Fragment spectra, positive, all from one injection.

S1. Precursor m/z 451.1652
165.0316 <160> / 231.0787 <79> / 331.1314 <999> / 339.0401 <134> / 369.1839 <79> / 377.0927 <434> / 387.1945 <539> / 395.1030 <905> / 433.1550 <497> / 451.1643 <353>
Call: Ranked ion formulas (unconfirmed): C19H33O8P2+ 0.75; C24H29NaO5P+ 0.09. Top candidate: [M+H]+ of C19H32O8P2. Assuming C19H33O8P2+: assigned ions: 433.1550 C19H31O7P2+, 395.1030 C15H25O8P2+, 377.0927 C15H23O7P2+, 369.1839 C19H30O5P+, 339.0401 C11H17O8P2+, 231.0787 C10H16O4P+, 165.0316 C5H10O4P+. Precursor loses H2O to 433.1550, C4H8 to 395.1030. RT = 3.7 min

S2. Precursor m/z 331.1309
101.0598 <58> <C5H9O2+> / 175.0159 <656> <C6H8O4P+ (C9H16O2 lost)> / 227.0475 <60> <C10H12O4P+ (C5H12O2 lost)> / 231.0787 <202> <C10H16O4P+ (C5H8O2 lost)> / 275.0688 <188> <C11H16O6P+ (C4H8 lost)> / 331.1313 <999> <precursor>
Call: Best ion formula, uncertain: C15H24O6P+. RT = 4.0 min.
Structure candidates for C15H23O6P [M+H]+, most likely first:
0.15 CCCCOP(=O)(OCC1(CO)COC1)Oc1ccccc1 (in silico)
0.85 something else

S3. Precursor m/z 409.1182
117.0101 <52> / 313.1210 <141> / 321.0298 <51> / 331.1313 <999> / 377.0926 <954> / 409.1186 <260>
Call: Likely metal adduct ion. RT = 4.2 min

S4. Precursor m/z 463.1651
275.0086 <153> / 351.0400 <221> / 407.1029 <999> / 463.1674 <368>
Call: Ranked ion formulas (unconfirmed): C20H33O8P2+ 0.45; C29H23N2O4+ 0.10. Precursor loses C4H8 to 407.1029. RT = 3.8 min

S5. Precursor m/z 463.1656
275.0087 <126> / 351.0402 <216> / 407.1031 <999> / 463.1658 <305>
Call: Ranked ion formulas (unconfirmed): C29H23N2O4+ 0.54. Top candidate: [M+H]+ of C29H22N2O4. Precursor loses C4H8 to 407.1031. RT = 4.5 min

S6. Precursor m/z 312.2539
95.0494 <67> <C6H7O+> / 121.0652 <309> <C8H9O+ (C10H25NO2 lost)> / 165.0912 <190> <C10H13O2+ (C8H21NO lost)> / 183.1019 <999> <C10H15O3+ (C8H19N lost)> / 193.8678 <41> / 236.1917 <40>
Call: Tentatively NP-40, CC(C)(C)CC(C)(C)c1ccc(OCCOCCO)cc1 or a related isomer (C18H30O3, [M+NH4]+). RT = 3.9 min.
Structure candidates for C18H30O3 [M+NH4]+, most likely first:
0.44 NP-40, CC(C)(C)CC(C)(C)c1ccc(OCCOCCO)cc1
0.56 something else

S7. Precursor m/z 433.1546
117.0102 <208> / 147.0211 <119> <C5H8O3P+> / 165.0316 <31> <C5H10O4P+> / 175.0160 <30> <C6H8O4P+> / 244.9982 <68> <C5H11O7P2+ (C14H20 lost)> / 321.0298 <234> <C11H15O7P2+ (C8H16 lost)> / 347.0821 <46> <C14H21O6P2+ (C5H10O lost)> / 377.0927 <568> <C15H23O7P2+ (C4H8 lost)> / 433.1550 <999> <precursor>
Call: Best ion formula, uncertain: C19H31O7P2+. RT = 4.3 min.
Structure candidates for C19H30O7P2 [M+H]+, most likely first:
0.16 CC(C)(C)c1ccc(OP2(=O)OCC3(COP(=O)(O)C3)CO2)c(C(C)(C)C)c1 (in silico)
0.84 something else

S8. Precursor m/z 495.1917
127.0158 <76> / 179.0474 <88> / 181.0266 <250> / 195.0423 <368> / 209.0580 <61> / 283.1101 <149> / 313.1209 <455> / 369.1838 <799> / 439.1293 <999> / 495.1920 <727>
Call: Ranked ion formulas (unconfirmed): C21H37O9P2+ 0.83. Top candidate: [M+H]+ of C21H36O9P2. Assuming C21H37O9P2+: fragments: 439.1293 C17H29O9P2+, 369.1838 C19H30O5P+, 313.1209 C15H22O5P+, 283.1101 C14H20O4P+, 209.0580 C7H14O5P+, 195.0423 C6H12O5P+, 181.0266 C5H10O5P+, 179.0474 C6H12O4P+, 127.0158 C2H8O4P+. Precursor loses C4H8 to 439.1293. RT = 4.5 min

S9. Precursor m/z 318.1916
91.9284 <49> / 95.0848 <78> <C7H11+> / 97.0648 <309> <C6H9O+> / 99.0441 <999> <C5H7O2+> / 109.1014 <65> <C8H13+> / 113.0596 <380> <C6H9O2+> / 115.0755 <310> <C6H11O2+> / 157.0858 <272> <C8H13O3+ (C7H15NO3 lost)> / 272.2081 <89> / 300.2057 <160>
Call: Likely formula C15H24O6 ([M+NH4]+, ion C15H28NO6+). RT = 3.7 min

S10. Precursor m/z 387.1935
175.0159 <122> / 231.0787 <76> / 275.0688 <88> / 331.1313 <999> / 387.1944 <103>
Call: Ranked ion formulas (unconfirmed): C19H32O6P+ 0.61; C24H28NaO3+ 0.10. Assuming C19H32O6P+: fragment formulas: 331.1313 C15H24O6P+, 275.0688 C11H16O6P+, 231.0787 C10H16O4P+, 175.0159 C6H8O4P+. Precursor loses C4H8 to 331.1313. RT = 4.0 min

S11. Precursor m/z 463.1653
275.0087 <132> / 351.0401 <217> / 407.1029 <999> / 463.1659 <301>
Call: Ranked ion formulas (unconfirmed): C29H23N2O4+ 0.39. Precursor loses C4H8 to 407.1029. RT = 4.1 min

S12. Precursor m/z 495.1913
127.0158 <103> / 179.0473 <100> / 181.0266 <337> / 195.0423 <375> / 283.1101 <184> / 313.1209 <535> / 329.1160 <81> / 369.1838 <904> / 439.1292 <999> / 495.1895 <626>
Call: Ranked ion formulas (unconfirmed): C21H37O9P2+ 0.85. Top candidate: [M+H]+ of C21H36O9P2. Assuming C21H37O9P2+: main product ions: 439.1292 C17H29O9P2+, 369.1838 C19H30O5P+, 329.1160 C15H22O6P+, 313.1209 C15H22O5P+, 283.1101 C14H20O4P+, 195.0423 C6H12O5P+, 181.0266 C5H10O5P+, 179.0473 C6H12O4P+, 127.0158 C2H8O4P+. Precursor loses C4H8 to 439.1292. RT = 3.8 min

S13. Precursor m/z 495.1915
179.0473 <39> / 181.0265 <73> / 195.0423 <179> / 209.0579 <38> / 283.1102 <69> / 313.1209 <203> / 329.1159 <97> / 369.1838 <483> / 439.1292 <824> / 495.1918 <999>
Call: Ranked ion formulas (unconfirmed): C21H37O9P2+ 0.87. Top candidate: [M+H]+ of C21H36O9P2. Assuming C21H37O9P2+: peaks explained: 439.1292 C17H29O9P2+, 369.1838 C19H30O5P+, 329.1159 C15H22O6P+, 313.1209 C15H22O5P+, 283.1102 C14H20O4P+, 209.0579 C7H14O5P+, 195.0423 C6H12O5P+, 181.0265 C5H10O5P+, 179.0473 C6H12O4P+. Precursor loses C4H8 to 439.1292. RT = 4.3 min

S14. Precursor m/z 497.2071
97.0050 <170> <CH6O3P+> / 167.0473 <79> <C5H12O4P+> / 189.0317 <211> <C7H10O4P+> / 197.0580 <477> <C6H14O5P+> / 241.0633 <141> <C11H14O4P+> / 245.0945 <999> <C11H18O4P+> / 301.1572 <358> <C15H26O4P+ (C6H13O5P lost)> / 401.2102 <534> <C20H34O6P+ (CH5O3P lost)> / 419.2204 <148> / 447.1712 <127> <C20H33O7P2+ (CH6O2 lost)>
Call: Best ion formula, uncertain: C21H39O9P2+. RT = 4.2 min

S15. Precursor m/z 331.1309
101.0598 <75> <C5H9O2+> / 175.0159 <894> <C6H8O4P+ (C9H16O2 lost)> / 227.0476 <79> <C10H12O4P+ (C5H12O2 lost)> / 231.0788 <245> <C10H16O4P+ (C5H8O2 lost)> / 275.0688 <238> <C11H16O6P+ (C4H8 lost)> / 331.1315 <999> <precursor>
Call: Best ion formula, uncertain: C15H24O6P+. RT = 4.3 min.
Structure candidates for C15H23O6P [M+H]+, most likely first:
0.15 CCCCOP(=O)(OCC1(CO)COC1)Oc1ccccc1 (in silico)
0.85 something else

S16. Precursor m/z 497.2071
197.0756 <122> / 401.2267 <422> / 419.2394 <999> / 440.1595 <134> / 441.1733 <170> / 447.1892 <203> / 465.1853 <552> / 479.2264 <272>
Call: Best ion formula, uncertain: C25H30ClN6O3+. This scan alone may not settle the call. Some main peaks are unassigned, so the spectrum may be mixed. RT = 4.4 min

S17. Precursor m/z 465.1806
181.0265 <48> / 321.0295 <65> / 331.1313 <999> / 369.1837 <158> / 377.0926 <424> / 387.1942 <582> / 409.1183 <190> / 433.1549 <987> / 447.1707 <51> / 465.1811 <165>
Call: Ranked ion formulas (unconfirmed): C20H35O8P2+ 0.81. Top candidate: [M+H]+ of C20H34O8P2. Assuming C20H35O8P2+: main product ions: 447.1707 C20H33O7P2+, 433.1549 C19H31O7P2+, 409.1183 C16H27O8P2+, 377.0926 C15H23O7P2+, 369.1837 C19H30O5P+, 321.0295 C11H15O7P2+, 181.0265 C5H10O5P+. Precursor loses CH4O to 433.1549, C4H8 to 409.1183. RT = 4.4 min

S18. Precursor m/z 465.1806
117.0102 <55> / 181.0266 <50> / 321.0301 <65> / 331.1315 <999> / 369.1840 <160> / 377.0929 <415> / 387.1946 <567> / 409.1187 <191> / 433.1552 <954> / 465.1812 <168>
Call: Ranked ion formulas (unconfirmed): C20H35O8P2+ 0.79. Top candidate: [M+H]+ of C20H34O8P2. Assuming C20H35O8P2+: assigned ions: 433.1552 C19H31O7P2+, 409.1187 C16H27O8P2+, 377.0929 C15H23O7P2+, 369.1840 C19H30O5P+, 321.0301 C11H15O7P2+, 181.0266 C5H10O5P+. Precursor loses CH4O to 433.1552, C4H8 to 409.1187. RT = 4.1 min

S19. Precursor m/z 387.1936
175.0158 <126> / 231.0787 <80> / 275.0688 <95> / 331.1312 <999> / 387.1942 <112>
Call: Ranked ion formulas (unconfirmed): C19H32O6P+ 0.60; C24H28NaO3+ 0.09. Top candidate: [M+H]+ of C19H31O6P. Assuming C19H32O6P+: fragment formulas: 331.1312 C15H24O6P+, 275.0688 C11H16O6P+, 231.0787 C10H16O4P+, 175.0158 C6H8O4P+. Precursor loses C4H8 to 331.1312. RT = 4.3 min

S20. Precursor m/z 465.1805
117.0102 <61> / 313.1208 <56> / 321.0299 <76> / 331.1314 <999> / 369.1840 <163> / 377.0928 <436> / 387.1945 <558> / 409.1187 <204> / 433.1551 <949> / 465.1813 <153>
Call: Ranked ion formulas (unconfirmed): C20H35O8P2+ 0.80. Top candidate: [M+H]+ of C20H34O8P2. Assuming C20H35O8P2+: peaks explained: 433.1551 C19H31O7P2+, 409.1187 C16H27O8P2+, 377.0928 C15H23O7P2+, 369.1840 C19H30O5P+, 321.0299 C11H15O7P2+, 313.1208 C15H22O5P+. Precursor loses CH4O to 433.1551, C4H8 to 409.1187. RT = 4.2 min

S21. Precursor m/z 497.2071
97.0049 <184> <CH6O3P+> / 189.0316 <242> <C7H10O4P+> / 197.0579 <437> <C6H14O5P+> / 241.0632 <134> <C11H14O4P+> / 245.0944 <999> <C11H18O4P+> / 301.1570 <303> <C15H26O4P+ (C6H13O5P lost)> / 370.1871 <139> / 401.2099 <460> <C20H34O6P+ (CH5O3P lost)> / 419.2202 <107> / 440.1325 <161>
Call: Best ion formula, uncertain: C21H39O9P2+. RT = 4.4 min

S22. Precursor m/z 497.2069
97.0049 <179> <CH6O3P+> / 189.0316 <210> <C7H10O4P+> / 197.0580 <492> <C6H14O5P+> / 241.0633 <138> <C11H14O4P+> / 245.0945 <999> <C11H18O4P+> / 301.1571 <368> <C15H26O4P+ (C6H13O5P lost)> / 401.2101 <539> <C20H34O6P+ (CH5O3P lost)> / 419.2204 <152> / 440.1327 <82> / 447.1711 <123> <C20H33O7P2+ (CH6O2 lost)>
Call: Best ion formula, uncertain: C21H39O9P2+. RT = 4.0 min

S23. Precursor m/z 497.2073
97.0049 <169> <CH6O3P+> / 167.0472 <74> <C5H12O4P+> / 189.0316 <200> <C7H10O4P+> / 197.0579 <480> <C6H14O5P+> / 241.0632 <131> <C11H14O4P+> / 245.0944 <999> <C11H18O4P+> / 301.1570 <330> <C15H26O4P+ (C6H13O5P lost)> / 401.2099 <500> <C20H34O6P+ (CH5O3P lost)> / 419.2201 <142> / 447.1707 <109> <C20H33O7P2+ (CH6O2 lost)>
Call: Best ion formula, uncertain: C21H39O9P2+. RT = 3.7 min

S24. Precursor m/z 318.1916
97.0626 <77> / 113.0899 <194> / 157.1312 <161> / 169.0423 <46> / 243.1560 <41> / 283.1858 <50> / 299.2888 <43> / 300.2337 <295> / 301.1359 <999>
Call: The ion is C15H28NO6+. This scan alone may not settle the call. Some main peaks are unassigned, so the spectrum may be mixed. RT = 3.7 min

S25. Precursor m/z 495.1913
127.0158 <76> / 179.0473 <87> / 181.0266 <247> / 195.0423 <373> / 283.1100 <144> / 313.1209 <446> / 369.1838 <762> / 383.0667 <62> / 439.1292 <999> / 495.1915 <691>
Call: Ranked ion formulas (unconfirmed): C21H37O9P2+ 0.84. Top candidate: [M+H]+ of C21H36O9P2. Assuming C21H37O9P2+: fragments: 439.1292 C17H29O9P2+, 383.0667 C13H21O9P2+, 369.1838 C19H30O5P+, 313.1209 C15H22O5P+, 283.1100 C14H20O4P+, 195.0423 C6H12O5P+, 181.0266 C5H10O5P+, 179.0473 C6H12O4P+, 127.0158 C2H8O4P+. Precursor loses C4H8 to 439.1292. RT = 4.1 min

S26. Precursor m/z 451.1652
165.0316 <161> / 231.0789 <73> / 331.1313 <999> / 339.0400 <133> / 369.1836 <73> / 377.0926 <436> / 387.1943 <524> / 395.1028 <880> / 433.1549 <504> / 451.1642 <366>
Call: Ranked ion formulas (unconfirmed): C19H33O8P2+ 0.78; C24H29NaO5P+ 0.12. Top candidate: [M+H]+ of C19H32O8P2. Assuming C19H33O8P2+: fragment formulas: 433.1549 C19H31O7P2+, 395.1028 C15H25O8P2+, 377.0926 C15H23O7P2+, 369.1836 C19H30O5P+, 339.0400 C11H17O8P2+, 231.0789 C10H16O4P+, 165.0316 C5H10O4P+. Precursor loses H2O to 433.1549, C4H8 to 395.1028. RT = 3.5 min

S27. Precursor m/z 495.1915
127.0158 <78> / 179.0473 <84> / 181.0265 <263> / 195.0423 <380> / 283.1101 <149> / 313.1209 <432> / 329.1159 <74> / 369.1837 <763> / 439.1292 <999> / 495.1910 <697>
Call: Ranked ion formulas (unconfirmed): C21H37O9P2+ 0.84. Top candidate: [M+H]+ of C21H36O9P2. Assuming C21H37O9P2+: fragment formulas: 439.1292 C17H29O9P2+, 369.1837 C19H30O5P+, 329.1159 C15H22O6P+, 313.1209 C15H22O5P+, 283.1101 C14H20O4P+, 195.0423 C6H12O5P+, 181.0265 C5H10O5P+, 179.0473 C6H12O4P+, 127.0158 C2H8O4P+. Precursor loses C4H8 to 439.1292. RT = 4.0 min

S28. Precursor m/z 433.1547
117.0102 <261> / 147.0211 <139> <C5H8O3P+> / 165.0316 <35> <C5H10O4P+> / 175.0158 <34> <C6H8O4P+> / 321.0298 <240> <C11H15O7P2+ (C8H16 lost)> / 347.0822 <55> <C14H21O6P2+ (C5H10O lost)> / 377.0927 <599> <C15H23O7P2+ (C4H8 lost)> / 433.1550 <999> <precursor>
Call: Best ion formula, uncertain: C19H31O7P2+. RT = 4.4 min.
Structure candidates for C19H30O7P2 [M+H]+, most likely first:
0.16 CC(C)(C)c1ccc(OP2(=O)OCC3(COP(=O)(O)C3)CO2)c(C(C)(C)C)c1 (in silico)
0.84 something else

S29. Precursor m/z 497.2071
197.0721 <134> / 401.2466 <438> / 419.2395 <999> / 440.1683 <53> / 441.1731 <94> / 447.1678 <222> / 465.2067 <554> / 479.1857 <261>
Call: Best ion formula, uncertain: C25H30ClN6O3+. This scan alone may not settle the call. Some main peaks are unassigned, so the spectrum may be mixed. RT = 4.2 min

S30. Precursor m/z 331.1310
101.0598 <56> <C5H9O2+> / 175.0159 <649> <C6H8O4P+ (C9H16O2 lost)> / 227.0476 <58> <C10H12O4P+ (C5H12O2 lost)> / 231.0788 <203> <C10H16O4P+ (C5H8O2 lost)> / 275.0688 <188> <C11H16O6P+ (C4H8 lost)> / 331.1314 <999> <precursor>
Call: Best ion formula, uncertain: C15H24O6P+. RT = 4.2 min.
Structure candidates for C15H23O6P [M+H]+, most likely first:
0.15 CCCCOP(=O)(OCC1(CO)COC1)Oc1ccccc1 (in silico)
0.85 something else

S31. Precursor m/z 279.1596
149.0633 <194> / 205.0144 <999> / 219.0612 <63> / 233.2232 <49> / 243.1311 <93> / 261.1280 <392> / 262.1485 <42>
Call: The ion is C16H23O4+. This scan alone may not settle the call. Some main peaks are unassigned, so the spectrum may be mixed. RT = 3.4 min

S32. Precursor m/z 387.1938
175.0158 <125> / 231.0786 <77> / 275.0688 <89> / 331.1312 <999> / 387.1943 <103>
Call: Ranked ion formulas (unconfirmed): C19H32O6P+ 0.58. Assuming C19H32O6P+: fragments: 331.1312 C15H24O6P+, 275.0688 C11H16O6P+, 231.0786 C10H16O4P+, 175.0158 C6H8O4P+. Precursor loses C4H8 to 331.1312. RT = 4.2 min

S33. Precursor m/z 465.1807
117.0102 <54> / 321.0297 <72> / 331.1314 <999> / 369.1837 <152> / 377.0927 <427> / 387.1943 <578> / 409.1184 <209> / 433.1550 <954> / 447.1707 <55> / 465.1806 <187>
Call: Ranked ion formulas (unconfirmed): C20H35O8P2+ 0.82. Top candidate: [M+H]+ of C20H34O8P2. Assuming C20H35O8P2+: fragment formulas: 447.1707 C20H33O7P2+, 433.1550 C19H31O7P2+, 409.1184 C16H27O8P2+, 377.0927 C15H23O7P2+, 369.1837 C19H30O5P+, 321.0297 C11H15O7P2+. Precursor loses CH4O to 433.1550, C4H8 to 409.1184. RT = 3.7 min

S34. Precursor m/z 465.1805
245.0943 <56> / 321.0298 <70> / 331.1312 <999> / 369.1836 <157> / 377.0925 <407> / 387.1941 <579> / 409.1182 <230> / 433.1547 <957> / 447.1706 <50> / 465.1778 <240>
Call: Ranked ion formulas (unconfirmed): C20H35O8P2+ 0.81. Top candidate: [M+H]+ of C20H34O8P2. Assuming C20H35O8P2+: fragment formulas: 447.1706 C20H33O7P2+, 433.1547 C19H31O7P2+, 409.1182 C16H27O8P2+, 377.0925 C15H23O7P2+, 369.1836 C19H30O5P+, 321.0298 C11H15O7P2+, 245.0943 C11H18O4P+. Precursor loses CH4O to 433.1547, C4H8 to 409.1182. RT = 3.6 min

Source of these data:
Acquired on: LTQ Velos ETD
Run type: pooled QC
Method: lipidomics LC-MS/MS positive mode
Dataset: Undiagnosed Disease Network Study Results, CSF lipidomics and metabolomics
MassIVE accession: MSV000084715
